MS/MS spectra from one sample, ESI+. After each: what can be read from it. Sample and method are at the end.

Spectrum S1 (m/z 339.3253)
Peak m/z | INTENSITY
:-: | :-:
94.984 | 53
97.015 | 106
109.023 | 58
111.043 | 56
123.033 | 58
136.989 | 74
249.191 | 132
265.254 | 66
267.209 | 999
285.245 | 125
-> Ion formula probably C22H43O2+. Some main peaks are unassigned, so the spectrum may be mixed. RT = 40.7 min

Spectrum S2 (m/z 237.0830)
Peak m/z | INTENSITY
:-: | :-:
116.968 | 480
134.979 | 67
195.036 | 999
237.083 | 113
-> Likely calcium adduct ion: CaC8H21O3S+. RT = 40.8 min

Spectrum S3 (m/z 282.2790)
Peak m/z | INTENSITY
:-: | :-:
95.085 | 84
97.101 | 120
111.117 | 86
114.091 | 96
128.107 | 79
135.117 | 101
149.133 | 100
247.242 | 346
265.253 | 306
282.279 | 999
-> Losses from the precursor: NH3 to 265.253, H2O + NH3 to 247.242. A weak lead: FA 18:1 amide, C18H35NO, [M+H]+. RT = 41.6 min

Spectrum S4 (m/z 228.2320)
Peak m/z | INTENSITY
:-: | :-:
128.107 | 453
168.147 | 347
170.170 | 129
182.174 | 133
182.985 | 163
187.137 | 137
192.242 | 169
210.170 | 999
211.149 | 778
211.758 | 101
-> Ion formula probably C14H30NO+. Some main peaks are unassigned, so the spectrum may be mixed. RT = 40.9 min

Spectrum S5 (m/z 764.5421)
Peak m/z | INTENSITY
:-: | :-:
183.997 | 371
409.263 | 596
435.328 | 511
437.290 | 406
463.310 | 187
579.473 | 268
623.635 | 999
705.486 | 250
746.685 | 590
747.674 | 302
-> Ion formula probably C40H79NO10P+. This scan alone may not settle the call. Some main peaks are unassigned, so the spectrum may be mixed. RT = 41.4 min

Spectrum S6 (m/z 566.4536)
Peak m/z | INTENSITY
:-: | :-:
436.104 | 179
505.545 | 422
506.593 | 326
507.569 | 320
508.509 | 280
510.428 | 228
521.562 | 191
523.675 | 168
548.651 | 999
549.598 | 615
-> The ion is C30H65NO6P+. This scan alone may not settle the call. Some main peaks are unassigned, so the spectrum may be mixed. RT = 41.3 min

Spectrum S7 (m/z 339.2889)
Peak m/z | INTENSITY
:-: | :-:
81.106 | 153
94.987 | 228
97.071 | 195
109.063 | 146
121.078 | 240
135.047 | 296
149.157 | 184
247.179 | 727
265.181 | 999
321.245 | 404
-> The ion is C21H39O3+. This scan alone may not settle the call. RT = 41.7 min

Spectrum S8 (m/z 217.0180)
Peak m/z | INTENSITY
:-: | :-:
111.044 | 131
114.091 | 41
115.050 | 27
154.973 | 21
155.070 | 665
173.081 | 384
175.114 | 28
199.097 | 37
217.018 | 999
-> Fragments with one fitting formula: 111.044 C6H7O2+. RT = 41.2 min

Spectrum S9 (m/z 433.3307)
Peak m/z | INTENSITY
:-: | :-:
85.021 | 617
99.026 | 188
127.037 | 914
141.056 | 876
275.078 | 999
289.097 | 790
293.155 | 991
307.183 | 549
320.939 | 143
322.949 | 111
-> Ion formula probably C27H45O4+. This scan alone may not settle the call. Some main peaks are unassigned, so the spectrum may be mixed. RT = 41.0 min

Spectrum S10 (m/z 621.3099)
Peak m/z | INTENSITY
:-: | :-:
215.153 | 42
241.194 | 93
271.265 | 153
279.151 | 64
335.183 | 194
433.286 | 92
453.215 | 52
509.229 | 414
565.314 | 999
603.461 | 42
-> The ion is C33H51O7P2+. This scan alone may not settle the call. Some main peaks are unassigned, so the spectrum may be mixed. RT = 40.9 min

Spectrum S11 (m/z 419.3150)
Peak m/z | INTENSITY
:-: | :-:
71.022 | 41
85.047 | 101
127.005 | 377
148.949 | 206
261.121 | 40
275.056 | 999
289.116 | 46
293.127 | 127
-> The ion is C26H43O4+. This scan alone may not settle the call. Some main peaks are unassigned, so the spectrum may be mixed. RT = 40.6 min

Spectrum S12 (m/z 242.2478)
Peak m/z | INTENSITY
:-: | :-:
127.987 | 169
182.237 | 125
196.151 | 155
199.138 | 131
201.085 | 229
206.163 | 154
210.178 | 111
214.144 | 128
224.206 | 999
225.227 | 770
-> No annotation. RT = 40.6 min

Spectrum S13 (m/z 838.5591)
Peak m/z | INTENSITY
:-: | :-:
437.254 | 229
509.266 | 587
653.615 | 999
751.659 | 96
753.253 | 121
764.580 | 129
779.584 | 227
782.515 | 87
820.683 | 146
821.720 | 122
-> Ion formula probably C46H81NO10P+. RT = 41.1 min

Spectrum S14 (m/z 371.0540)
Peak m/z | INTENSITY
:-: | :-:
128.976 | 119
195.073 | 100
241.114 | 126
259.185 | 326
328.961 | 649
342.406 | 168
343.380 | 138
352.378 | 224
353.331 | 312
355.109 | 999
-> Reads as metal adduct ion. This scan alone may not settle the call. RT = 40.2 min

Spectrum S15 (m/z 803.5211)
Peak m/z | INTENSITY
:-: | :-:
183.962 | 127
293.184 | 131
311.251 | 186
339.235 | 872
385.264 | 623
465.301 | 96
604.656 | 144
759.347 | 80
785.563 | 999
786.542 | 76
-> Ion formula probably C46H76O9P+. Another ion of the same compound would help confirm this. RT = 41.8 min

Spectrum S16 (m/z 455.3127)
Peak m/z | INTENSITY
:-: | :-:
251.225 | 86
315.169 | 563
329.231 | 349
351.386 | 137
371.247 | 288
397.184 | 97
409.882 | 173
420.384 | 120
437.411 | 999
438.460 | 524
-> Ion formula probably C27H44NaO4+. This scan alone may not settle the call. RT = 40.4 min

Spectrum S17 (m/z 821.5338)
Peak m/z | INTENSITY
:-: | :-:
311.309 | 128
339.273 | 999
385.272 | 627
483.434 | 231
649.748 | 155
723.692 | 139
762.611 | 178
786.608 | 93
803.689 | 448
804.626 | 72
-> Ion formula probably C46H78O10P+. This scan alone may not settle the call. Some main peaks are unassigned, so the spectrum may be mixed. RT = 41.4 min

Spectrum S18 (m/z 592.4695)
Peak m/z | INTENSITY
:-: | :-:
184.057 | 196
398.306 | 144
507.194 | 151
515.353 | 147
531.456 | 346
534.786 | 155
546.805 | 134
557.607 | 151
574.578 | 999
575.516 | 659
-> The ion is C32H67NO6P+. This scan alone may not settle the call. RT = 41.2 min

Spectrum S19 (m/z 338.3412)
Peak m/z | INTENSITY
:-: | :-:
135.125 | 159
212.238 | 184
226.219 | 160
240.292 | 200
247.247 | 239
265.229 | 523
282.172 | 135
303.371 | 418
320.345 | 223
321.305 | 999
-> Ion formula probably C22H44NO+. This scan alone may not settle the call. RT = 41.7 min

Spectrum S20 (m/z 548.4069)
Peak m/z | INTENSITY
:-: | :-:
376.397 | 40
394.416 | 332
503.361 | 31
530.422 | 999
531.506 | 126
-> Ion formula probably C29H59NO6P+. This scan alone may not settle the call. Some main peaks are unassigned, so the spectrum may be mixed. RT = 41.5 min

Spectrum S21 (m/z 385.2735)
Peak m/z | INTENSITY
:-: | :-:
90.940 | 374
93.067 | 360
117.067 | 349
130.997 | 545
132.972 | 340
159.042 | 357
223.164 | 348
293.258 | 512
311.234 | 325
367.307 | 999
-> The ion is C25H37O3+. This scan alone may not settle the call. Some main peaks are unassigned, so the spectrum may be mixed. RT = 41.8 min

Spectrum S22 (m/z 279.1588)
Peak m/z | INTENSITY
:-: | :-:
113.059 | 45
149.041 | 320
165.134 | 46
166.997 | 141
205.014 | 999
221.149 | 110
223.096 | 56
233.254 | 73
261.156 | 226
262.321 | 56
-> The ion is C16H23O4+. This scan alone may not settle the call. Some main peaks are unassigned, so the spectrum may be mixed. RT = 41.3 min

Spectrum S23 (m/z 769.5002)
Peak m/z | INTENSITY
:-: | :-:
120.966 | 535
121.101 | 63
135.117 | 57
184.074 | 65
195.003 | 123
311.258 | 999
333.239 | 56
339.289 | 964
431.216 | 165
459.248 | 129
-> Ion formula probably C40H75NaO10P+. Class: Glycerophospholipids. RT = 41.0 min

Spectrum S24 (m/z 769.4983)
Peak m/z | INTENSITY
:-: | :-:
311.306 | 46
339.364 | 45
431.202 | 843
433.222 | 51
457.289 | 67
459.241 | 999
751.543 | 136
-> Ion formula probably C40H75NaO10P+. Another ion of the same compound would help confirm this. Some main peaks are unassigned, so the spectrum may be mixed. RT = 41.9 min

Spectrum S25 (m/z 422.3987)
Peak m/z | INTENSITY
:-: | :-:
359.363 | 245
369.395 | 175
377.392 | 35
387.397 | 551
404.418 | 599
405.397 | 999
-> Ion formula probably C27H52NO2+. This scan alone may not settle the call. Some main peaks are unassigned, so the spectrum may be mixed. RT = 41.6 min

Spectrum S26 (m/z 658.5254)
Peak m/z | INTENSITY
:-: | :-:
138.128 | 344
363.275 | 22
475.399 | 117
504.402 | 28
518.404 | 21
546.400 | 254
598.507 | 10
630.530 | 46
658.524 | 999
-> Losses from the precursor: CO to 630.530. Fragments with one fitting formula: 138.128 C9H16N+. Candidate ion formulas, none certain: C37H72NO8+ (93% of fragment height). If right, neutral C37H71NO8, [M+H]+. RT = 40.4 min

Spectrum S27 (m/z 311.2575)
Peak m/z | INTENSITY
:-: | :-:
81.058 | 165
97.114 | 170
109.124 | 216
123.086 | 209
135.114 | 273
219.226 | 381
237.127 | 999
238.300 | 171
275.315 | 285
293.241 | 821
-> Ion formula probably C19H35O3+. This scan alone may not settle the call. Some main peaks are unassigned, so the spectrum may be mixed. RT = 41.3 min

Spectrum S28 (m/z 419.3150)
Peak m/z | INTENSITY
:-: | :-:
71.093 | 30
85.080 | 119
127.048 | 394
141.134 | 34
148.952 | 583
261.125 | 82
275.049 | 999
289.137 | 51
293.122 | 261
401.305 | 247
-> Losses from the precursor: H2O to 401.305. The ion is C26H43O4+. This scan alone may not settle the call. Some main peaks are unassigned, so the spectrum may be mixed. RT = 41.7 min

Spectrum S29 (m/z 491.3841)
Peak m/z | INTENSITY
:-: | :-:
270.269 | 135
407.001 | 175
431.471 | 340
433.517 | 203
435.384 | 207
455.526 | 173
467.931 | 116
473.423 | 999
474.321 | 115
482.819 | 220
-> Ion formula probably C29H51N2O4+. This scan alone may not settle the call. RT = 40.5 min

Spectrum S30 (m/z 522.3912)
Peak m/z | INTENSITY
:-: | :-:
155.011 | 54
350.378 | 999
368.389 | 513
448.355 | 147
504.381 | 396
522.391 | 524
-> Losses from the precursor: H2O to 504.381. A weak lead: LPE O-22:1, C27H56NO6P, [M+H]+. RT = 41.5 min

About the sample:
Organism or sample type: Homo sapiens
Acquired on: LTQ Orbitrap Velos
Method: lipidomics, positive mode
Treatment: MERS-CoV delta4b mutant infection
Material: Calu-3 2B4 cells
Time: 12 hours
Title: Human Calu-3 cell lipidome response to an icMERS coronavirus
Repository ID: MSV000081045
